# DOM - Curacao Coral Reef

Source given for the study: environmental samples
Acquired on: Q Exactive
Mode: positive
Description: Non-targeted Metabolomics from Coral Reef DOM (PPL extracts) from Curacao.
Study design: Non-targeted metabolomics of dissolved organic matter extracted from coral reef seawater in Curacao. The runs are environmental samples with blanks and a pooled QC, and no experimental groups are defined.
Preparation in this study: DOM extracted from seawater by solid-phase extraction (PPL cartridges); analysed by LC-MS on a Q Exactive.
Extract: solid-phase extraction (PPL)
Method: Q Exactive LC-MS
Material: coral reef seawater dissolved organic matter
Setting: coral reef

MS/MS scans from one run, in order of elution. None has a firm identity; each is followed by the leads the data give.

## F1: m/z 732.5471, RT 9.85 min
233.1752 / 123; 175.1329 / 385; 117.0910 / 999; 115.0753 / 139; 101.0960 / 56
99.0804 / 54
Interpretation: [M+NH4]+ of C36H74O13, probably PPG (12), CC(O)COC(C)COC(C)COC(C)COC(C)COC(C)COC(C)COC(C)COC(C)COC(C)COC(C)COC(C)CO.
Annotated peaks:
  99.0804 = C6H11O+
  101.0960 = C6H13O+
  115.0753 = C6H11O2+
  117.0910 = C6H13O2+
  175.1329 = C9H19O3+
  233.1752 = C12H25O4+
Possible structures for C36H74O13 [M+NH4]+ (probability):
  PPG (12), CC(O)COC(C)COC(C)COC(C)COC(C)COC(C)COC(C)COC(C)COC(C)COC(C)COC(C)COC(C)CO (89%)
  something else (11%)

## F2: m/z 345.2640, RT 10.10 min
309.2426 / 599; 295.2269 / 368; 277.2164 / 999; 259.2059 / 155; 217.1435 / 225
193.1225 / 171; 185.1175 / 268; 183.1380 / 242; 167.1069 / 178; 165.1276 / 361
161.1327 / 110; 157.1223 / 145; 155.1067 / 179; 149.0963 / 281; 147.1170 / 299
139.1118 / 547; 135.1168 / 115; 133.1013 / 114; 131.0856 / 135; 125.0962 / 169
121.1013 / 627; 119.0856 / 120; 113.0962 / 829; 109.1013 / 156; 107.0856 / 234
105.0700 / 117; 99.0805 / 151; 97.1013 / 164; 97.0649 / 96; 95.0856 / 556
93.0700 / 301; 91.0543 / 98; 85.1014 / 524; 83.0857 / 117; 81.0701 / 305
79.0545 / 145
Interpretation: A weak lead: FA 18:1;O3 methyl ester, C19H36O5, [M+H]+.
Annotated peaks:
  79.0545 = C6H7+
  81.0701 = C6H9+
  83.0857 = C6H11+
  85.1014 = C6H13+
  91.0543 = C7H7+
  93.0700 = C7H9+
  95.0856 = C7H11+
  97.0649 = C6H9O+
  97.1013 = C7H13+
  99.0805 = C6H11O+
  105.0700 = C8H9+
  107.0856 = C8H11+
  109.1013 = C8H13+
  113.0962 = C7H13O+
  119.0856 = C9H11+
  121.1013 = C9H13+
  125.0962 = C8H13O+
  131.0856 = C10H11+
  133.1013 = C10H13+
  135.1168 = C10H15+
  139.1118 = C9H15O+
  147.1170 = C11H15+
  149.0963 = C10H13O+
  155.1067 = C9H15O2+
  157.1223 = C9H17O2+
  161.1327 = C12H17+
  165.1276 = C11H17O+
  167.1069 = C10H15O2+
  183.1380 = C11H19O2+
  185.1175 = C10H17O3+
  217.1435 = C11H21O4+
  259.2059 = C18H27O+ loss of CH10O4
  277.2164 = C18H29O2+ loss of CH8O3
  295.2269 = C18H31O3+ loss of CH6O2
  309.2426 = C19H33O3+ loss of 2 H2O

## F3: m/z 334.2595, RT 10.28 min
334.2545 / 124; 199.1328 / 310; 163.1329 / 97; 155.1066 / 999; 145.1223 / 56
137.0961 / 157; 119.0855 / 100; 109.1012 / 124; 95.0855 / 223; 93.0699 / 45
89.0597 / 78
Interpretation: Likely formula C17H32O5 ([M+NH4]+, ion C17H36NO5+). A better scan would help confirm this.
Annotated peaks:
  93.0699 = C7H9+
  95.0855 = C7H11+
  109.1012 = C8H13+
  119.0855 = C9H11+
  137.0961 = C9H13O+
  145.1223 = C8H17O2+
  155.1066 = C9H15O2+
  163.1329 = C8H19O3+
